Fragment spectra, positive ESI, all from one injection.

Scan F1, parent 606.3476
529.301 : 1.00 <C27H45O10+ loss of C2H7NO2> | 229.195 : 0.85 <C17H25+> | 603.408 : 0.63 | 289.215 : 0.52 <C19H29O2+> | 604.411 : 0.40
349.238 : 0.39 <C21H33O4+> | 173.132 : 0.34 <C13H17+> | 409.260 : 0.31 | 159.116 : 0.29 <C12H15+> | 469.279 : 0.28 <C25H41O8+>
606.350 : 0.26 <C29H52NO12+ (precursor)> | 530.300 : 0.21 | 121.102 : 0.20 <C9H13+> | 147.116 : 0.20 <C11H15+> | 95.088 : 0.18
133.102 : 0.17 | 89.061 : 0.16 <C4H9O2+> | 491.262 : 0.15 <C27H39O8+> | 527.321 : 0.15 <C28H47O9+ loss of CH5NO3> | 149.131 : 0.14
133.087 : 0.14 | 290.219 : 0.14 | 145.101 : 0.13 <C11H13+> | 287.234 : 0.12 | 431.234 : 0.12
470.297 : 0.11 <C21H44NO10+> | 556.856 : 0.11 | 119.089 : 0.11
Identity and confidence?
Best ion formula, uncertain: C29H52NO12+. A better scan would help confirm this. (p = 0.79). Elutes at 6.0 min.

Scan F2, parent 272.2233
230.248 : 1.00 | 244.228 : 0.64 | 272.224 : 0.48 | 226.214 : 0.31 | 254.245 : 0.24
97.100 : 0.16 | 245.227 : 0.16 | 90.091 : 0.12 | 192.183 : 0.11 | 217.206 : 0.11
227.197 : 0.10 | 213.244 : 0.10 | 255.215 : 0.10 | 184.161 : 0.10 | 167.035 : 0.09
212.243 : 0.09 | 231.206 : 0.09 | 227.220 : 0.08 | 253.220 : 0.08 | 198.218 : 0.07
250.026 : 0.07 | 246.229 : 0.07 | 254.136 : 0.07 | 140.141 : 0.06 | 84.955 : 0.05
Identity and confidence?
Ion formula C15H30NO3+; adduct and structure open. A better scan would help confirm this. Elutes at 6.0 min.

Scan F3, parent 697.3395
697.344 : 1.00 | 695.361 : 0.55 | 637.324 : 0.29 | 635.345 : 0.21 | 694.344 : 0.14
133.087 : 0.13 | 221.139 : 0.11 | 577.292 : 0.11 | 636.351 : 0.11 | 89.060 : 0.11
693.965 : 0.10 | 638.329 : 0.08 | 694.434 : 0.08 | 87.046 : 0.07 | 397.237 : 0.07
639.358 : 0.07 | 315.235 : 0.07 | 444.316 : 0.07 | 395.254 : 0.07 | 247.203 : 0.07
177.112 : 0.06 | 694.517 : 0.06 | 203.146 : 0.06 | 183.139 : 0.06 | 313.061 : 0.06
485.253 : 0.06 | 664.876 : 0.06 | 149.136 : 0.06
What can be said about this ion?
Best ion formula, uncertain: C33H54NaO14+. A better scan would help confirm this. Elutes at 6.0 min.

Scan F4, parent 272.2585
230.248 : 1.00 <C14H32NO+ loss of C2H2O> | 272.260 : 0.89 <C16H34NO2+ (precursor)> | 226.218 : 0.23 | 254.246 : 0.14 <C16H32NO+ loss of H2O> | 212.234 : 0.10
76.042 : 0.06 | 250.252 : 0.06 | 127.117 : 0.06 | 149.133 : 0.06 <C11H17+> | 253.193 : 0.06
255.258 : 0.05 | 99.103 : 0.05 | 137.137 : 0.05 | 245.215 : 0.05 | 270.325 : 0.05
244.227 : 0.05 <C14H30NO2+ loss of C2H4> | 85.101 : 0.04 <C6H13+> | 95.081 : 0.04 | 171.117 : 0.04 | 194.193 : 0.04
227.208 : 0.04 | 268.780 : 0.04 | 230.200 : 0.04 | 244.212 : 0.04 | 254.215 : 0.04
109.100 : 0.04 | 123.116 : 0.04 | 232.809 : 0.04
Which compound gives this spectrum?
Ion C16H34NO2+, likely [M+H]+ of C16H33NO2; structure open. (p = 0.79). Elutes at 6.0 min.
Possible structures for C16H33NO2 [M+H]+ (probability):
N-dodecyl-N-(2-hydroxyethyl)acetamide, CCCCCCCCCCCCN(CCO)C(C)=O, p=0.09
none of these, p=0.91

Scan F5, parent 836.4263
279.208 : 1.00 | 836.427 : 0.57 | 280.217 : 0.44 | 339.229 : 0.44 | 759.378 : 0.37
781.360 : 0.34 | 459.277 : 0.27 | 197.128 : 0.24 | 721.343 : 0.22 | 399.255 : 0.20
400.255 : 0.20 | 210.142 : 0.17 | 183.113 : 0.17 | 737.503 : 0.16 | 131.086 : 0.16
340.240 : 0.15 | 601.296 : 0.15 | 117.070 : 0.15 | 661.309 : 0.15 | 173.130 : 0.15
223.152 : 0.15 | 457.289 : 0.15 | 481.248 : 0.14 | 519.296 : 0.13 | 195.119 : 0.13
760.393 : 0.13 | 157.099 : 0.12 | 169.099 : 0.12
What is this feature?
Best ion formula, uncertain: C39H66NO18+. This ion alone may not settle the call. Elutes at 6.0 min.

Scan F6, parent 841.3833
841.387 : 1.00 <C41H54N8NaO10+ (precursor)> | 839.414 : 0.22 | 781.362 : 0.22 <C39H50N8NaO8+ loss of C2H4O2> | 279.211 : 0.08 <C21H27+> | 837.415 : 0.07
782.371 : 0.07 | 721.340 : 0.07 | 722.348 : 0.05 | 197.130 : 0.05 | 837.531 : 0.05
779.375 : 0.05 | 837.475 : 0.04 | 661.314 : 0.04 | 761.389 : 0.04 <C40H53N6O9+ loss of CHN2NaO> | 280.213 : 0.04
519.298 : 0.03 | 133.086 : 0.03 | 755.389 : 0.03 <C40H51N8O7+ loss of CH3NaO3> | 145.102 : 0.03 <C11H13+> | 237.165 : 0.03 <C18H21+>
838.437 : 0.03 | 780.351 : 0.03 | 339.232 : 0.03 | 446.231 : 0.03 | 159.119 : 0.03
235.099 : 0.03 | 141.064 : 0.03 | 482.269 : 0.02
Annotation?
Best ion formula, uncertain: C41H54N8NaO10+. A better scan would help confirm this. (p = 0.78). Elutes at 6.0 min.

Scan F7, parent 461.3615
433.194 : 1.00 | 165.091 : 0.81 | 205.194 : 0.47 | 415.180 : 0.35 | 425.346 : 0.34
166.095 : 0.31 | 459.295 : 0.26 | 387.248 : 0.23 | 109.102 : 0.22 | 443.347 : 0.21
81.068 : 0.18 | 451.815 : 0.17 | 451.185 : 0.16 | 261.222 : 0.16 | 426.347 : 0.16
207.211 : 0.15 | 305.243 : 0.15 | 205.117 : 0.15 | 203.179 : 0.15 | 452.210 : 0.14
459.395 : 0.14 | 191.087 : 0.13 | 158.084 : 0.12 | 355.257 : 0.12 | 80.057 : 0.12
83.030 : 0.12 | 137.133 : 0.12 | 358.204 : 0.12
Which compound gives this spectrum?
Ion C29H49O4+, likely [M+H]+ of C29H48O4; structure open. Some main peaks are unassigned, so the spectrum may be mixed. Elutes at 6.0 min.

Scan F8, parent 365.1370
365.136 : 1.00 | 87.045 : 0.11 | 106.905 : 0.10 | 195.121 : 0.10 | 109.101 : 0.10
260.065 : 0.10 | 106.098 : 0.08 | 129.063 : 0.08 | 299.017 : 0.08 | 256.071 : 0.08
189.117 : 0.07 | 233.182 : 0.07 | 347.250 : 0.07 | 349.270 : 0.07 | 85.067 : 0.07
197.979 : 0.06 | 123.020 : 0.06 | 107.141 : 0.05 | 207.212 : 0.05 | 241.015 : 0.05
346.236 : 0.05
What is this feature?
Best ion formula, uncertain: C20H22NaO5+. This ion alone may not settle the call. Elutes at 6.0 min.

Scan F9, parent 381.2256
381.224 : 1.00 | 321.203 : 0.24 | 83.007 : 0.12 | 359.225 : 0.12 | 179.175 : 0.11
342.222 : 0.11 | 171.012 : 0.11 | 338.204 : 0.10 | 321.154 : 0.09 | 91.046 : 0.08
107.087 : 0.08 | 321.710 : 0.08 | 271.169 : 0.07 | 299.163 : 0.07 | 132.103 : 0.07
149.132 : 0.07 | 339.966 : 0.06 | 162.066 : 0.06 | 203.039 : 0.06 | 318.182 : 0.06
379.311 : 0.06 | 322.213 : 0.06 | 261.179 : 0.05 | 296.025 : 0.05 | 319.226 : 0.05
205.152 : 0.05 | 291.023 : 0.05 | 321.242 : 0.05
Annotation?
Best ion formula, uncertain: C19H34NaO6+. A better scan would help confirm this. Elutes at 6.1 min.

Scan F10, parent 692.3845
615.341 : 1.00 | 255.210 : 0.70 <C19H27+> | 133.086 : 0.58 <C6H13O3+> | 89.060 : 0.57 <C4H9O2+> | 555.314 : 0.49 <C29H47O10+>
375.251 : 0.41 <C23H35O4+> | 173.134 : 0.40 | 177.111 : 0.40 <C8H17O4+> | 247.206 : 0.39 <C17H27O+> | 616.343 : 0.39
165.090 : 0.31 <C10H13O2+> | 124.081 : 0.30 | 147.117 : 0.30 <C11H15+> | 692.378 : 0.29 <C33H58NO14+ (precursor)> | 291.233 : 0.28 <C19H31O2+>
199.148 : 0.27 <C15H19+> | 315.234 : 0.26 | 87.043 : 0.26 | 145.099 : 0.26 | 185.133 : 0.25 <C14H17+>
451.223 : 0.24 | 147.082 : 0.24 | 613.362 : 0.22 | 495.291 : 0.22 <C27H43O8+> | 637.322 : 0.21
159.116 : 0.20 <C12H15+> | 256.211 : 0.19 | 119.086 : 0.19 <C9H11+>
What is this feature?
Best ion formula, uncertain: C33H58NO14+. (p = 0.65). Elutes at 6.1 min.

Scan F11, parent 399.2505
299.162 : 1.00 <C12H28O6P+> | 199.073 : 0.54 <C6H16O5P+> | 399.253 : 0.48 <C18H40O7P+ (precursor)> | 101.095 : 0.33 | 143.007 : 0.19
379.316 : 0.18 | 229.152 : 0.16 | 377.997 : 0.13 | 205.171 : 0.13 | 278.010 : 0.12
397.252 : 0.12 | 203.144 : 0.12 <C14H19O+> | 296.303 : 0.12 | 397.203 : 0.11 | 93.071 : 0.11 <C7H9+>
98.984 : 0.11 <H4O4P+> | 209.111 : 0.11 | 305.245 : 0.11 | 340.155 : 0.11 | 250.166 : 0.10
135.115 : 0.10 | 121.064 : 0.10 <C8H9O+> | 343.171 : 0.09 | 132.066 : 0.09 | 133.101 : 0.09 <C10H13+>
159.117 : 0.09 <C12H15+> | 173.135 : 0.08 | 325.177 : 0.08 <C14H30O6P+ loss of C4H10O>
What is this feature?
Tentatively Tri(butoxyethyl)phosphate, CCCCOCCOP(=O)(OCCOCCCC)OCCOCCCC or a related isomer (C18H39O7P, [M+H]+). Class: Organic phosphoric acids and derivatives. (p = 0.69). Elutes at 6.1 min.
Possible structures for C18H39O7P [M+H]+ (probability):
Tri(butoxyethyl)phosphate, CCCCOCCOP(=O)(OCCOCCCC)OCCOCCCC, p=0.54
tris[1-(2-methylpropoxy)ethyl] phosphate, CC(C)COC(C)OP(=O)(OC(C)OCC(C)C)OC(C)OCC(C)C, p=0.10
none of these, p=0.36

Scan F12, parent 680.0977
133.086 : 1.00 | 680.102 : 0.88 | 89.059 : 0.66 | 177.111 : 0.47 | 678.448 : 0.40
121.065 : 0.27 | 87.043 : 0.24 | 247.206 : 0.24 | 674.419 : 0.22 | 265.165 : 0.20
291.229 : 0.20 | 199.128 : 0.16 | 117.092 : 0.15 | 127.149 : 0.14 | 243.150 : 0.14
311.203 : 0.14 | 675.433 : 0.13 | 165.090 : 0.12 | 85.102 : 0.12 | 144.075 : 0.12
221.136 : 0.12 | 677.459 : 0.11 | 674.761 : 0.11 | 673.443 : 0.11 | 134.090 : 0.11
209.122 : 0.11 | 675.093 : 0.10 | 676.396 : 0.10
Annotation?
Fragments with one fitting formula: 133.086 C6H13O3+, 121.065 C8H9O+, 89.059 C4H9O2+, 87.043 C4H7O2+, 85.102 C6H13+. Elutes at 6.1 min.

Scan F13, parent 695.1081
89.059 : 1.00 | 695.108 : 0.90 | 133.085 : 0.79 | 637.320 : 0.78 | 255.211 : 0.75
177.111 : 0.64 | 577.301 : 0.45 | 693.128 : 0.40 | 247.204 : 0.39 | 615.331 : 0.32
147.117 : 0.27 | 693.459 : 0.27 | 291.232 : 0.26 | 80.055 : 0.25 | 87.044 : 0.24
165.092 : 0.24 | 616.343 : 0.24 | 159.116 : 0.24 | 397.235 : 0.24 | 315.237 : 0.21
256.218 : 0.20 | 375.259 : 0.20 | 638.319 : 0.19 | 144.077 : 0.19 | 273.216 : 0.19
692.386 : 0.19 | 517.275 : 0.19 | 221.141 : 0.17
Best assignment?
Fragments with one fitting formula: 159.116 C12H15+, 147.117 C11H15+, 89.059 C4H9O2+, 87.044 C4H7O2+. Elutes at 6.1 min.

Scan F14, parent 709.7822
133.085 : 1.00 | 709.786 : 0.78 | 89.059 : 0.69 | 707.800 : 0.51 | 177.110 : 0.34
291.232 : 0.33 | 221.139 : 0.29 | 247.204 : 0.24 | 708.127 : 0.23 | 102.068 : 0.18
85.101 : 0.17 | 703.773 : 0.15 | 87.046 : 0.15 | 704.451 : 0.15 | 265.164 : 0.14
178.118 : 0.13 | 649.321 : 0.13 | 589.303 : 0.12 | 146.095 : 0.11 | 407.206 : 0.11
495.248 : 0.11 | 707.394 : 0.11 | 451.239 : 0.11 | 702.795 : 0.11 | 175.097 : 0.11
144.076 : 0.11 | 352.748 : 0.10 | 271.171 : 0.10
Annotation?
Fragments with one fitting formula: 144.076 C5H10N3O2+, 89.059 C4H9O2+, 85.101 C6H13+. Elutes at 6.1 min.

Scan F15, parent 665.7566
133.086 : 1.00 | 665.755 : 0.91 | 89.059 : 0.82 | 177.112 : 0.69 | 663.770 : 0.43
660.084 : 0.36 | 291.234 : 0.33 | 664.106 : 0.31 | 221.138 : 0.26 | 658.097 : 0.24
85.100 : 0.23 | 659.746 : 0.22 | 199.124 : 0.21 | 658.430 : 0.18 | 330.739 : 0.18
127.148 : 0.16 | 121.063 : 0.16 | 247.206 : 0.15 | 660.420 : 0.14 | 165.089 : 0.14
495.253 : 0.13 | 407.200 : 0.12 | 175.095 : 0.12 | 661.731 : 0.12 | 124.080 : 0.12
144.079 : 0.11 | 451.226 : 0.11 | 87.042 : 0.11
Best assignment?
Fragments with one fitting formula: 133.086 C6H13O3+, 127.148 C9H19+, 89.059 C4H9O2+, 85.100 C6H13+. Elutes at 6.1 min.

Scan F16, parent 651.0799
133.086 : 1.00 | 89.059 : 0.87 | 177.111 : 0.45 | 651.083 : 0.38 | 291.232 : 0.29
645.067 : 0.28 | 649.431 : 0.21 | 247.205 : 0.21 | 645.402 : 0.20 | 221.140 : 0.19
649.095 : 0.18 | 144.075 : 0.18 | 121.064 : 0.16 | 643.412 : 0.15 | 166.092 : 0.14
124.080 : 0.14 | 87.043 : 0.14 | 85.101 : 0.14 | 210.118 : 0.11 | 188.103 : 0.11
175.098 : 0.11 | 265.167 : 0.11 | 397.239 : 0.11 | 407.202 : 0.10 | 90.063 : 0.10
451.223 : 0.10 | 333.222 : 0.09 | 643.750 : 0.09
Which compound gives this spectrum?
Fragments with one fitting formula: 89.059 C4H9O2+, 87.043 C4H7O2+, 85.101 C6H13+. Elutes at 6.1 min.

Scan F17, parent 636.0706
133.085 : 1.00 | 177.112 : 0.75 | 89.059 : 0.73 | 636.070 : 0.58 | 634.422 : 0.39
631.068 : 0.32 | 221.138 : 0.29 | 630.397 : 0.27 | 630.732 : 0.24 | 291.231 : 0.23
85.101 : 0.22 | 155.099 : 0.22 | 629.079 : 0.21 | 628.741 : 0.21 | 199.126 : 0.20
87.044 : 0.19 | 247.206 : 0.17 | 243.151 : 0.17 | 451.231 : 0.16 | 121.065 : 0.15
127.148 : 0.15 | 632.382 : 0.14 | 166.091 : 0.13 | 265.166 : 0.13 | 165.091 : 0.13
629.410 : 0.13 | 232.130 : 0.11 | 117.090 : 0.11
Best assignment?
Fragments with one fitting formula: 127.148 C9H19+, 121.065 C8H9O+, 89.059 C4H9O2+, 87.044 C4H7O2+, 85.101 C6H13+. Elutes at 6.1 min.

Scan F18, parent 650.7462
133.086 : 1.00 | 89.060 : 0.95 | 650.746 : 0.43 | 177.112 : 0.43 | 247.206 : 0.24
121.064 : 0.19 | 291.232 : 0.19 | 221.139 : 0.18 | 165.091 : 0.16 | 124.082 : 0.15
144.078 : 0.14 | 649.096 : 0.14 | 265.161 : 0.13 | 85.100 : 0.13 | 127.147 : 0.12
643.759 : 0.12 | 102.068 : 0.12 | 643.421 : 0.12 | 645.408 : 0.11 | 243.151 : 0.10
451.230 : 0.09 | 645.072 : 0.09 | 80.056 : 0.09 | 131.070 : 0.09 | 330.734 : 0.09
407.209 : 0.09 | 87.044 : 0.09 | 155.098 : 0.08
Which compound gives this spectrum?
Fragments with one fitting formula: 127.147 C9H19+, 89.060 C4H9O2+, 87.044 C4H7O2+, 85.100 C6H13+. Elutes at 6.1 min.

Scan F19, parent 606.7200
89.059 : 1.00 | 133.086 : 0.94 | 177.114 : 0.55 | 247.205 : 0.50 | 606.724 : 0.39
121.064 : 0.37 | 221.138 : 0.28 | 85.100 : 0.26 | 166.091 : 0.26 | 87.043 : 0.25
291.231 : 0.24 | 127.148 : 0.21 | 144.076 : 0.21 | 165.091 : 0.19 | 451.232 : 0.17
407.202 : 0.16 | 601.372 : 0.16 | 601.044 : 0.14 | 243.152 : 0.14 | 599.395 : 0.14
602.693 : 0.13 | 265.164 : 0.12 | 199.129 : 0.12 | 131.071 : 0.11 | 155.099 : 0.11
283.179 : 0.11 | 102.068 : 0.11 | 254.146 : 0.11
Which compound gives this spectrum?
Fragments with one fitting formula: 133.086 C6H13O3+, 131.071 C6H11O3+, 127.148 C9H19+, 89.059 C4H9O2+, 87.043 C4H7O2+, 85.100 C6H13+. Elutes at 6.1 min.

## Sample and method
Organism or sample type: Homo sapiens
Instrument: maXis
Study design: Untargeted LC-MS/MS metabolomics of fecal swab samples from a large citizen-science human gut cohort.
Clinical group: unhealthy (not otherwise specified)
Extract: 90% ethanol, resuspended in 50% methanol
Material: feces
Data set: AmericanGut3K dataset
